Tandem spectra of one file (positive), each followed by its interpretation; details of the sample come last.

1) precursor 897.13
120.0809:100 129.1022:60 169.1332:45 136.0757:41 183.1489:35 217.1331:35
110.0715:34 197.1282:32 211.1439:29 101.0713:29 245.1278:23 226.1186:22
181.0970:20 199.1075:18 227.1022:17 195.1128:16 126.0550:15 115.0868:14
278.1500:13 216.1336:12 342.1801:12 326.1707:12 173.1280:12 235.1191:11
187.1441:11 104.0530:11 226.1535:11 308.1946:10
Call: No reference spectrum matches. Formula: undetermined. Fragments with one fitting formula: 136.0757 C8H10NO+, 129.1022 C6H13N2O+, 126.0550 C6H8NO2+, 120.0809 C8H10N+, 115.0868 C5H11N2O+, 101.0713 C4H9N2O+. tR 239 s.

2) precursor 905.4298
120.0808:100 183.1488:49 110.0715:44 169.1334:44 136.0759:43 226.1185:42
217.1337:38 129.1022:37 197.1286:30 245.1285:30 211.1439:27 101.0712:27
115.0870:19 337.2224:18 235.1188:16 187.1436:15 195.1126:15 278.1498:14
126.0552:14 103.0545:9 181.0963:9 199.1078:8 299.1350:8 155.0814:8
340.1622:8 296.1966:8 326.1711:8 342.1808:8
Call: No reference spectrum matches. Formula: undetermined. Fragments with one fitting formula: 169.1334 C9H17N2O+, 155.0814 C7H11N2O2+, 136.0759 C8H10NO+, 129.1022 C6H13N2O+, 126.0552 C6H8NO2+, 120.0808 C8H10N+, 115.0870 C5H11N2O+, 103.0545 C8H7+, 101.0712 C4H9N2O+. tR 240 s.

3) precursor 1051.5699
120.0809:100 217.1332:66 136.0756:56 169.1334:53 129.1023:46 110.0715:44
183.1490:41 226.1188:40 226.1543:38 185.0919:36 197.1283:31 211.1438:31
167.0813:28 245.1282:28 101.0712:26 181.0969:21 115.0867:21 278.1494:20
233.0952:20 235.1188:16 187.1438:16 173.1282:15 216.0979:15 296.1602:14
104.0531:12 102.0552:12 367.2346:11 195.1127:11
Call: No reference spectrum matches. Formula: undetermined. Fragments with one fitting formula: 169.1334 C9H17N2O+, 167.0813 C8H11N2O2+, 136.0756 C8H10NO+, 129.1023 C6H13N2O+, 120.0809 C8H10N+, 115.0867 C5H11N2O+, 102.0552 C4H8NO2+, 101.0712 C4H9N2O+. tR 240 s.

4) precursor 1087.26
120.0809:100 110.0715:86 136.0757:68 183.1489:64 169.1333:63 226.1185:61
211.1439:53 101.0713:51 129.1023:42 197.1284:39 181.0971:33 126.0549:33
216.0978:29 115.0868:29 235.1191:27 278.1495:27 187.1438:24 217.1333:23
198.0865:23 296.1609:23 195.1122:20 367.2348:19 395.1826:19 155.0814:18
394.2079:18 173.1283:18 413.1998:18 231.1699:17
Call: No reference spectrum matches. Formula: undetermined. Fragments with one fitting formula: 173.1283 C8H17N2O2+, 169.1333 C9H17N2O+, 155.0814 C7H11N2O2+, 136.0757 C8H10NO+, 129.1023 C6H13N2O+, 126.0549 C6H8NO2+, 120.0809 C8H10N+, 115.0868 C5H11N2O+, 101.0713 C4H9N2O+. tR 240 s.

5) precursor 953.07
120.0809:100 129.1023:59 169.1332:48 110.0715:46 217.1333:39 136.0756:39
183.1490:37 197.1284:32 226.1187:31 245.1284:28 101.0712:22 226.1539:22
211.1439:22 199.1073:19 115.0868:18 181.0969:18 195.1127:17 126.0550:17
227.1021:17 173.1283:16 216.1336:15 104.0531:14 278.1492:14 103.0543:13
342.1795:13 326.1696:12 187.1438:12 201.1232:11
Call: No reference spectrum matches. Formula: undetermined. Fragments with one fitting formula: 173.1283 C8H17N2O2+, 136.0756 C8H10NO+, 129.1023 C6H13N2O+, 126.0550 C6H8NO2+, 120.0809 C8H10N+, 115.0868 C5H11N2O+, 103.0543 C8H7+, 101.0712 C4H9N2O+. tR 240 s.

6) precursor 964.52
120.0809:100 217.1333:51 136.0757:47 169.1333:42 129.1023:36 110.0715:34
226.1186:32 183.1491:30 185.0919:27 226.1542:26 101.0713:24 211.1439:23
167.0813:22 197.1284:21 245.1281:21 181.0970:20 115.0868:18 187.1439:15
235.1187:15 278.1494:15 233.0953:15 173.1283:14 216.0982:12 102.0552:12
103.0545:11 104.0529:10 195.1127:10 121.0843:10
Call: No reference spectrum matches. Formula: undetermined. Fragments with one fitting formula: 173.1283 C8H17N2O2+, 169.1333 C9H17N2O+, 167.0813 C8H11N2O2+, 136.0757 C8H10NO+, 129.1023 C6H13N2O+, 120.0809 C8H10N+, 115.0868 C5H11N2O+, 103.0545 C8H7+, 102.0552 C4H8NO2+, 101.0713 C4H9N2O+. tR 240 s.

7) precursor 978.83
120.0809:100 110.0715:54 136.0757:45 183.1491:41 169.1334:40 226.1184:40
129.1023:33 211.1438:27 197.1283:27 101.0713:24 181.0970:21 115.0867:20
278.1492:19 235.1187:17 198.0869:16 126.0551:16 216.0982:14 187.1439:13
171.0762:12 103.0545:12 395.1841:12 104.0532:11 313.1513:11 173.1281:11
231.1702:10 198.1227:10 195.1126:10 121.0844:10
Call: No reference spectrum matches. Formula: undetermined. Fragments with one fitting formula: 171.0762 C7H11N2O3+, 169.1334 C9H17N2O+, 136.0757 C8H10NO+, 129.1023 C6H13N2O+, 126.0551 C6H8NO2+, 120.0809 C8H10N+, 115.0867 C5H11N2O+, 103.0545 C8H7+, 101.0713 C4H9N2O+. tR 240 s.

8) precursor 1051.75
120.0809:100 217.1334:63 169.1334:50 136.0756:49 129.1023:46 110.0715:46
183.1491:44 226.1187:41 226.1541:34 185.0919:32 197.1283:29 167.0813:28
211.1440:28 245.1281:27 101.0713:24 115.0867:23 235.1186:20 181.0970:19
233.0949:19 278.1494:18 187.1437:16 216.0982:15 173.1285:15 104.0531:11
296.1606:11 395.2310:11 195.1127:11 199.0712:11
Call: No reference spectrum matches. Formula: undetermined. Fragments with one fitting formula: 173.1285 C8H17N2O2+, 169.1334 C9H17N2O+, 167.0813 C8H11N2O2+, 136.0756 C8H10NO+, 129.1023 C6H13N2O+, 120.0809 C8H10N+, 115.0867 C5H11N2O+, 101.0713 C4H9N2O+. tR 240 s.

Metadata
Listed for the study as a whole: Homo sapiens, Felis catus
Mass spectrometer: qExactive
Method: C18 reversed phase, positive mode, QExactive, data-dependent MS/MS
Extract: 70% methanol swab extract
Project: Fermentation Festival Samples GNPS
Repository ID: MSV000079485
